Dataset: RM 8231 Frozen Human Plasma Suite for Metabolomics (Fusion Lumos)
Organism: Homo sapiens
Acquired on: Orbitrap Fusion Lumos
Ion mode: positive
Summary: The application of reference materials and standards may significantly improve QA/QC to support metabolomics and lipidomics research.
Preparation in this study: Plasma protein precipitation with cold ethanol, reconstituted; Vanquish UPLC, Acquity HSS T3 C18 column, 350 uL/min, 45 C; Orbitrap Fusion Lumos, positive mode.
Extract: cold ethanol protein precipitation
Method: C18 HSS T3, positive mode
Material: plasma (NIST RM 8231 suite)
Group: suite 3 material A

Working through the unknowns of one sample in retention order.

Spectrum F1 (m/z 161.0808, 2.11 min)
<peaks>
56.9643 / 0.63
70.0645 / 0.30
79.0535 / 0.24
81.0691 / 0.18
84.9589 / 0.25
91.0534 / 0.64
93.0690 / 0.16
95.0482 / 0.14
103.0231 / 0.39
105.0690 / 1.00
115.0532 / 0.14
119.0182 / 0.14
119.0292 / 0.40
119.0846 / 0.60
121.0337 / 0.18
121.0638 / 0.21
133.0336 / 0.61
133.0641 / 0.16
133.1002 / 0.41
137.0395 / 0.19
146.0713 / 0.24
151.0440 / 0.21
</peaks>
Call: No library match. No confident formula. Small ions: 121.0638 C8H9O+, 119.0846 C9H11+, 115.0532 C9H7+, 105.0690 C8H9+, 95.0482 C6H7O+, 93.0690 C7H9+, 91.0534 C7H7+, 81.0691 C6H9+, 70.0645 C4H8N+.

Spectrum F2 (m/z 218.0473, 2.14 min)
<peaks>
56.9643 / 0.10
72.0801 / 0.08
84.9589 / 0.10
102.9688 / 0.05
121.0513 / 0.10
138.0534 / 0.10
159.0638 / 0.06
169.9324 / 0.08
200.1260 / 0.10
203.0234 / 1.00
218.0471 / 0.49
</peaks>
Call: Likely formula C8H11NO4S ([M+H]+, ion C8H12NO4S+). A better scan would help confirm this.
Annotated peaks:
- 72.0801: C4H10N+
- 138.0534: C7H8NO2+ loss of CH4O2S
- 159.0638: C7H11O4+ loss of CHNS
- 203.0234: C7H9NO4S+•
- 218.0471: C8H12NO4S+ (precursor)
Ranked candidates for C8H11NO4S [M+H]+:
- 4-amino-5-methoxy-2-methylbenzenesulfonic acid, COc1cc(S(=O)(=O)O)c(C)cc1N 0.25
- 4-methoxy-3-(methylamino)benzenesulfonic acid, CNc1cc(S(=O)(=O)O)ccc1OC 0.07
- none of these 0.68

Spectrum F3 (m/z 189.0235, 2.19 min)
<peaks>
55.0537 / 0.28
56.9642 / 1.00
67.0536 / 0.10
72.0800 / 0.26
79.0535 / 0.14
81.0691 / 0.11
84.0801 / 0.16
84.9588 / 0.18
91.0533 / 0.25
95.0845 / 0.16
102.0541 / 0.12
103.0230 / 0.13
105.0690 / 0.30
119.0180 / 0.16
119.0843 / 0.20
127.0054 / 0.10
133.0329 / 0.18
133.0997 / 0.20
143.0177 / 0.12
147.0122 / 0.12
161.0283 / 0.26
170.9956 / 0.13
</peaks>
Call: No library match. No confident formula. Neutral losses: CO to 161.0283, C2H2O to 147.0122, CH2O2 to 143.0177, C3H2O3 to 103.0230.

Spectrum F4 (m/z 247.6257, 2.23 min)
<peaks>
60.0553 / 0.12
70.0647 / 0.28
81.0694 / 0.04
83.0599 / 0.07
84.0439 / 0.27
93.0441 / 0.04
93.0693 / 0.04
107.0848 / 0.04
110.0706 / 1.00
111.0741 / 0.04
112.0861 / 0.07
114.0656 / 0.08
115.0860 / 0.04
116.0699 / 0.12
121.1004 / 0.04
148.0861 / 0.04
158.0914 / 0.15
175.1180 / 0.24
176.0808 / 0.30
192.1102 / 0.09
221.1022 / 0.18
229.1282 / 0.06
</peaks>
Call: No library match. No confident formula.

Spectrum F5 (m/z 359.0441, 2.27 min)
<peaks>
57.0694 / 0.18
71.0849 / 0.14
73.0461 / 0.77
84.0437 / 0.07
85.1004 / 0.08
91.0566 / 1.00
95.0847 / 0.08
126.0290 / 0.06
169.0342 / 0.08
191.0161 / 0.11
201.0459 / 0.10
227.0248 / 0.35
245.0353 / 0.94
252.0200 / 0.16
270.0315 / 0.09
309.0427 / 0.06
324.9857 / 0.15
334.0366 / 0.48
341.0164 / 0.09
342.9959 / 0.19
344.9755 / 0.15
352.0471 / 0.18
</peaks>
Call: Tentative composition C10H8N8NaO6+. This ion alone may not settle the call.

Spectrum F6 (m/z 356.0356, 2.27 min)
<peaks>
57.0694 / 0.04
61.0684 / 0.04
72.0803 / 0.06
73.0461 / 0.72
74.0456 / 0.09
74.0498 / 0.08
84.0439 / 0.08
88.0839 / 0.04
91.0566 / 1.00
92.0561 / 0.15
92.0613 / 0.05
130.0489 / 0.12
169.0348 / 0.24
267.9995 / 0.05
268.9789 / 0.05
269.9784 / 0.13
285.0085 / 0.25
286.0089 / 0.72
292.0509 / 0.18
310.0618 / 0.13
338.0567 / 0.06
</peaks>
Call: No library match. No confident formula. Small ions: 130.0489 C5H8NO3+, 84.0439 C4H6NO+, 72.0803 C4H10N+.

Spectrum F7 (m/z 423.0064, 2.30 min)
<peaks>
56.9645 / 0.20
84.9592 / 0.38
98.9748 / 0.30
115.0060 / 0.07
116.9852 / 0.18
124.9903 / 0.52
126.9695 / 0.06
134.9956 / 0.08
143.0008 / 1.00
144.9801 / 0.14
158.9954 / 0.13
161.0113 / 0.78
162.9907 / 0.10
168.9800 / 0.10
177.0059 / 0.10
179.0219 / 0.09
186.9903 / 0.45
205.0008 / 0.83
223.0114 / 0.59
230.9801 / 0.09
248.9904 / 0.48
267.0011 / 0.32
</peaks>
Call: Reads as metal adduct ion.

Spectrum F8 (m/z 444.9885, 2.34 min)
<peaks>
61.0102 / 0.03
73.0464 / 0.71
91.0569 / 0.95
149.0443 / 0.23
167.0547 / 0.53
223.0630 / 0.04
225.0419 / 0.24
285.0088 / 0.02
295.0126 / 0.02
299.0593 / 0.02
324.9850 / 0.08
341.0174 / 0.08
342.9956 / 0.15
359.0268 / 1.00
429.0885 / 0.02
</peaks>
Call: Reads as siloxane background ion.

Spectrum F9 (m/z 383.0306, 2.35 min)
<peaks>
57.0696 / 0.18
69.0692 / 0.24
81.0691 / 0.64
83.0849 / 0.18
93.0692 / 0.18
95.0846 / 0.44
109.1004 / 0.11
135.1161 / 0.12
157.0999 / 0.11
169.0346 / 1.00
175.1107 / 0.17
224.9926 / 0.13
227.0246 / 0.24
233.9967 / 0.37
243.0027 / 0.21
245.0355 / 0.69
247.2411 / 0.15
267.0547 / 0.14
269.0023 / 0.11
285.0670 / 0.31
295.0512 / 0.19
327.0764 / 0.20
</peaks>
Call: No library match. Formula candidates: C10H15N4O8S2+ 0.09. Small ions: 157.0999 C12H13+, 135.1161 C10H15+, 109.1004 C8H13+, 95.0846 C7H11+, 93.0692 C7H9+, 83.0849 C6H11+, 81.0691 C6H9+, 69.0692 C5H9+, 57.0696 C4H9+.

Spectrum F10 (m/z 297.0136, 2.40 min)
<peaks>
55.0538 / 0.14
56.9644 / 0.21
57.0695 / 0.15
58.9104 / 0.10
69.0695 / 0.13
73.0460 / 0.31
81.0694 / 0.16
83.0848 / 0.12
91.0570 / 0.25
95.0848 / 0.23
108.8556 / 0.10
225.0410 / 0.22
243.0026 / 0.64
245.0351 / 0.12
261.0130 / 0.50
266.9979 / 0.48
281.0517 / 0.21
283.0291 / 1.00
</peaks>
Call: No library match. No confident formula. Small ions: 95.0848 C7H11+, 83.0848 C6H11+, 81.0694 C6H9+, 69.0695 C5H9+, 57.0695 C4H9+, 55.0538 C4H7+.

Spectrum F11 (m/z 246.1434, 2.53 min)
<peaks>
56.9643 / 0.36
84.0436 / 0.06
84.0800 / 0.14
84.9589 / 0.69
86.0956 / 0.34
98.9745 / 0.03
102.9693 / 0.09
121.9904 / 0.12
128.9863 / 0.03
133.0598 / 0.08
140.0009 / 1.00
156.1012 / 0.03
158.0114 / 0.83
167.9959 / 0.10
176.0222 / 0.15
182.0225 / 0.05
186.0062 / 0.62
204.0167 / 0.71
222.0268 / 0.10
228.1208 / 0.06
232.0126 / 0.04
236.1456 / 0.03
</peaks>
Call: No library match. No confident formula. Small ions: 86.0956 C5H12N+, 84.0800 C5H10N+, 84.0436 C4H6NO+.

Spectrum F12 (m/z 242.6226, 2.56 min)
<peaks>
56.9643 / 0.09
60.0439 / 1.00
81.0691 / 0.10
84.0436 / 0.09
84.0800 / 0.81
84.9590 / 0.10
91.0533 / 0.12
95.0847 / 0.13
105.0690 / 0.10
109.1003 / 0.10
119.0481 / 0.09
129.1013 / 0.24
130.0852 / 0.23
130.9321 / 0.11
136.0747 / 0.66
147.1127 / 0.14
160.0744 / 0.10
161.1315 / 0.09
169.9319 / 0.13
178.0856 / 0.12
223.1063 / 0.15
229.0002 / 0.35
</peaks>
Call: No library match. No confident formula.

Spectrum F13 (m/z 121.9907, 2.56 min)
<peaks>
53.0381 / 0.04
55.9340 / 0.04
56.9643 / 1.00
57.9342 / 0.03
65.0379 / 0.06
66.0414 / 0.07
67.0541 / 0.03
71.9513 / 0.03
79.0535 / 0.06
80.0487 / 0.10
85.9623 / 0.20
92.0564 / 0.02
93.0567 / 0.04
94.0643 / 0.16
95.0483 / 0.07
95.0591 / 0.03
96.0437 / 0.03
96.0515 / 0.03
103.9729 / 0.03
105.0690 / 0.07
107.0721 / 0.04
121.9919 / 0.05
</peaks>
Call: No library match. No confident formula.

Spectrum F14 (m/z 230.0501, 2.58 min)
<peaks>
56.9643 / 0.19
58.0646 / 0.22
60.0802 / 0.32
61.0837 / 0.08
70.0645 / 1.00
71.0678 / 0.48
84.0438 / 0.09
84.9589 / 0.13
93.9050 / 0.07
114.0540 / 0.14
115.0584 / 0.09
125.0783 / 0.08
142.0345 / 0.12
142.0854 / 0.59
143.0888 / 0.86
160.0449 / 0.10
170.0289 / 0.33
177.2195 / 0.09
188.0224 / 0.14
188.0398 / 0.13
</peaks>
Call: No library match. No confident formula. Neutral losses: C2H2O to 188.0398, C2H4O2 to 170.0289.

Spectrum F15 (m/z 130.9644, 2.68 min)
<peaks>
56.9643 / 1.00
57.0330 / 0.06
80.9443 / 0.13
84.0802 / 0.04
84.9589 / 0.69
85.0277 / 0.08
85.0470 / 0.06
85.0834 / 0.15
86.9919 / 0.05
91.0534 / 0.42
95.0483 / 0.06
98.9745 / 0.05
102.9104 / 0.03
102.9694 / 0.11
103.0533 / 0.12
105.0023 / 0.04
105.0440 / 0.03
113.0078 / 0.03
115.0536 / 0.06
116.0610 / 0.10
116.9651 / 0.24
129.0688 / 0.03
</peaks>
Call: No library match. No confident formula. Neutral losses: CO to 102.9694, CH2O2 to 84.9589, C2H2O3 to 56.9643.

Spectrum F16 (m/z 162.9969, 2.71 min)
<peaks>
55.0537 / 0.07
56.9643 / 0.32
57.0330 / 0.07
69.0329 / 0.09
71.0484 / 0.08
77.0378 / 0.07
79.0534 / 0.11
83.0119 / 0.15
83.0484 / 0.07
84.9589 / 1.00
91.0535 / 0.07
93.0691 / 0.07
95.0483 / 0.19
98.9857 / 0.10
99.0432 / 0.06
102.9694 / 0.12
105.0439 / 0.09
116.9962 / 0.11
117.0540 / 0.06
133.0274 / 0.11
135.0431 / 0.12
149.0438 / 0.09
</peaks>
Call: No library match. No confident formula.

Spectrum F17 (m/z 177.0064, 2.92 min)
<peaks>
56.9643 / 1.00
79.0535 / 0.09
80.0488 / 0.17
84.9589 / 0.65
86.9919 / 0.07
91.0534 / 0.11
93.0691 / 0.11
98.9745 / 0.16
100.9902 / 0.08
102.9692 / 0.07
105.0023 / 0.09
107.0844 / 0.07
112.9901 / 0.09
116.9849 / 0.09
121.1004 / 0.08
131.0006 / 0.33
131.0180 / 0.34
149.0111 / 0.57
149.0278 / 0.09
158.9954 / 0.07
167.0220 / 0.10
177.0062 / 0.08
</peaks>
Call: Reads as metal adduct ion.

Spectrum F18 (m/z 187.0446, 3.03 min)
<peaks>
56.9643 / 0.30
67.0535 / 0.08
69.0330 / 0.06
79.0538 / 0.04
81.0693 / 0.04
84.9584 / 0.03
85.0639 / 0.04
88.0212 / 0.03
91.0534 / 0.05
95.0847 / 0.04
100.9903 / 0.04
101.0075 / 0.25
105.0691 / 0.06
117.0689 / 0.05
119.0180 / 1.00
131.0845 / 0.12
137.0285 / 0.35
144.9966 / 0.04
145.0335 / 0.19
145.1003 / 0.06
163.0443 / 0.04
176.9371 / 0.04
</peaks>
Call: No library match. No confident formula. Neutral losses: C2H2O to 145.0335.

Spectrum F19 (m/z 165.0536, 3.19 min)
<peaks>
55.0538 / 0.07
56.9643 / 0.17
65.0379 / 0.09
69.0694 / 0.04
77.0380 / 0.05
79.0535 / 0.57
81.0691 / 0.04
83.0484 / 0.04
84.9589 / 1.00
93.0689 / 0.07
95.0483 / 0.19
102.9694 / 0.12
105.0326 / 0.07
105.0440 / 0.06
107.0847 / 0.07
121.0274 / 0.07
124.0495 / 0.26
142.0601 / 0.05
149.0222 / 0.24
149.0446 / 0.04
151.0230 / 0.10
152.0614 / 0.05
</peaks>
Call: The ion is C9H9O3+. Much of the strong signal is not assigned to this ion.

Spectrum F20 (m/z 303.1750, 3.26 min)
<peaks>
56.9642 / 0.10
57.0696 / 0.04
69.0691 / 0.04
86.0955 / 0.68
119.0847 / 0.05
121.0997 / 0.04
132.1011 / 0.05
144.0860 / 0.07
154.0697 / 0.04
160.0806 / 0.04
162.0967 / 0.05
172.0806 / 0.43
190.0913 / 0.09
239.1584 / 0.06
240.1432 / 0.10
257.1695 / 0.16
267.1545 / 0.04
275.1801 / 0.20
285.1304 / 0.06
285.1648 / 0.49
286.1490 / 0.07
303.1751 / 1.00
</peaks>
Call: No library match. No confident formula. Neutral losses: CO to 275.1801, CH2O2 to 257.1695. Small ions: 121.0997 C9H13+, 119.0847 C9H11+, 86.0955 C5H12N+, 69.0691 C5H9+, 57.0696 C4H9+.

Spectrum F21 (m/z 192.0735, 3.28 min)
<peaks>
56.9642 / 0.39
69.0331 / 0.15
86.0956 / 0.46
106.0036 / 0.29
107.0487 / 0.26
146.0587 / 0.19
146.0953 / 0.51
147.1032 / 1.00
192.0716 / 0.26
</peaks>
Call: The ion is C7H11N3NaO2+. This ion alone may not settle the call.

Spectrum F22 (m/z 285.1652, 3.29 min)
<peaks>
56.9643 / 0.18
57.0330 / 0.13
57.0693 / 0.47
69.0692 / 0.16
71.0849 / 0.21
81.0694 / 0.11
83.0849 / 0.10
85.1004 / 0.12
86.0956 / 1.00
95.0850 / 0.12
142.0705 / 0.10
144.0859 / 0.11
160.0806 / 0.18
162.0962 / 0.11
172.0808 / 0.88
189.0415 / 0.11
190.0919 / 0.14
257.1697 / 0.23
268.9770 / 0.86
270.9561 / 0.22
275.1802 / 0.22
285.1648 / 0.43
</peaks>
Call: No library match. No confident formula. Neutral losses: CO to 257.1697. Small ions: 95.0850 C7H11+, 86.0956 C5H12N+, 85.1004 C6H13+, 83.0849 C6H11+, 81.0694 C6H9+, 71.0849 C5H11+, 69.0692 C5H9+, 57.0693 C4H9+, 57.0330 C3H5O+.
